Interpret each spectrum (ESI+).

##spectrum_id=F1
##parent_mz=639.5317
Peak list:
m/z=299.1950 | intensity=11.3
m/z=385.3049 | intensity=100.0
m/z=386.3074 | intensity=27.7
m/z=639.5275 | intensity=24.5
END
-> Formula candidates: C37H71N2O6+, score 0.15. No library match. Retention 663 s.

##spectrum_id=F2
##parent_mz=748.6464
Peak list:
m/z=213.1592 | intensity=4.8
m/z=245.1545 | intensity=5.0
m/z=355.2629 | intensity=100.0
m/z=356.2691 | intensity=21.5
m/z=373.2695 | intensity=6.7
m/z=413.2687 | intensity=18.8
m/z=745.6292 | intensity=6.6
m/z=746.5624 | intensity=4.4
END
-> Best ion formula, uncertain: C46H86NO6+. Retention 482 s.
Fragment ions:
- 355.2629 C24H35O2+

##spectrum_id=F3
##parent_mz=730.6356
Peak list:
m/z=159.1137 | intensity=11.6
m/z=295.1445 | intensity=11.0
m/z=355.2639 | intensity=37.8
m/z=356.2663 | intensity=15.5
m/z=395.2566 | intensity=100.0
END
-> Best ion formula, uncertain: C46H84NO5+. Retention 524 s.
Fragment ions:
- 355.2639 C24H35O2+
- 395.2566 C26H35O3+
Possible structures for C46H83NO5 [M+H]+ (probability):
- CCCCCCCCCCCCCCCCCCCCCC(=O)NC1CCC2(C)C(C1)CC(O)C1C2CC(O)C2(C)C(C(C)CCC(=O)O)CCC12 11%
- other 89%

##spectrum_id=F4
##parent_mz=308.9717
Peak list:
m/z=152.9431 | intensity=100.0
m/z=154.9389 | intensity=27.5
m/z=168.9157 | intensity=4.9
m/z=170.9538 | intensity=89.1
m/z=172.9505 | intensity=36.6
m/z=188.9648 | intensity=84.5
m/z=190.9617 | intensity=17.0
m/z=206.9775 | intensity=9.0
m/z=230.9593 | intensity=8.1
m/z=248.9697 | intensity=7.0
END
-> Reads as inorganic or metal-containing ion. Retention 154 s.

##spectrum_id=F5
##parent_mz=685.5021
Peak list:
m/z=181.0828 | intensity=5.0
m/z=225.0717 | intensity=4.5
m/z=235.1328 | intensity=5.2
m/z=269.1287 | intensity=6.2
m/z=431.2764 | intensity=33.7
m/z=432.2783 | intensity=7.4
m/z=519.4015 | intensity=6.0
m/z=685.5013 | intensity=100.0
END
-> Best ion formula, uncertain: C40H70NaO7+. Another ion of the same compound would help confirm this. Retention 339 s.
Fragment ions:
- 181.0828 C8H14NaO3+
- 235.1328 C14H19O3+
- 685.5013 precursor

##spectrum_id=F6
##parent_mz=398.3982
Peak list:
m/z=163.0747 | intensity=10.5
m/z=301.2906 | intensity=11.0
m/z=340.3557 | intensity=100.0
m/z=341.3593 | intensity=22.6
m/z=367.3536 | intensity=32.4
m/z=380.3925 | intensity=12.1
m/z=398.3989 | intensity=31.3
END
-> Best ion formula, uncertain: C25H52NO2+. Retention 390 s.
Fragment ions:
- 340.3557 C22H46NO+ (loss of C3H6O)
- 398.3989 precursor
Possible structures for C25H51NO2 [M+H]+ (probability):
- N-(1-hydroxypropyl)docosanamide, CCCCCCCCCCCCCCCCCCCCCC(=O)NC(O)CC 9%
- N-(2-hydroxypropyl)docosanamide, CCCCCCCCCCCCCCCCCCCCCC(=O)NCC(C)O 4%
- other 87%

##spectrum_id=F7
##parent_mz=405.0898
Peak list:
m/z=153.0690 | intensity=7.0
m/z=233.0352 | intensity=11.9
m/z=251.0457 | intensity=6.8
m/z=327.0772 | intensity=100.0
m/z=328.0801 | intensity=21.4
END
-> Formula candidates: C19H15F2N2O6+, score 0.33. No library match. Retention 150 s.

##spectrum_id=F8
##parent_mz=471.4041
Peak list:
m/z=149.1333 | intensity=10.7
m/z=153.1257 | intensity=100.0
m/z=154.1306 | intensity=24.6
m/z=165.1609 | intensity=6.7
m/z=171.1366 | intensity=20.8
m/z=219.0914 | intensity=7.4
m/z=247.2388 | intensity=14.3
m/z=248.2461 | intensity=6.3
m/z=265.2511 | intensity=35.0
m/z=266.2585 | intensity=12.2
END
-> Best ion formula, uncertain: C28H55O5+. Some main peaks are unassigned, so the spectrum may be mixed. Retention 324 s.

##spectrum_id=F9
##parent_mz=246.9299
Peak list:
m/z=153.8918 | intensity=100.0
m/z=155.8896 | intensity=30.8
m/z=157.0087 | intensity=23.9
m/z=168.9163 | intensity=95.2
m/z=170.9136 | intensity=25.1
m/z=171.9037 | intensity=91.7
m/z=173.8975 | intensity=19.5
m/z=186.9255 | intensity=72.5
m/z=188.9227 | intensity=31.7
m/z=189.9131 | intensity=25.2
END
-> Reads as inorganic or metal-containing ion. Retention 726 s.

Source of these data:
Acquired on: maXis
Study design: Synthetic mixtures of acyl esters were made by esterification with fatty acids of different chain lengths and analysed by LC-MS/MS to create reference MS/MS spectra. These spectra support reverse metabolomics searches of public data. No biological comparison is designed.
Preparation in this study: Chemically synthesized acyl ester mixtures; LC-MS/MS on Bruker maXis HD Q-ToF, Kinetex polar C18 column, water/acetonitrile with 0.1% formic acid gradient, positive mode.
Run type: standard
Method: LC-MS/MS, maXis Q-ToF, positive mode
Material: synthetic acyl ester mixture with fatty acid C22:0
Study: Synthetic mixtures of acyl esters
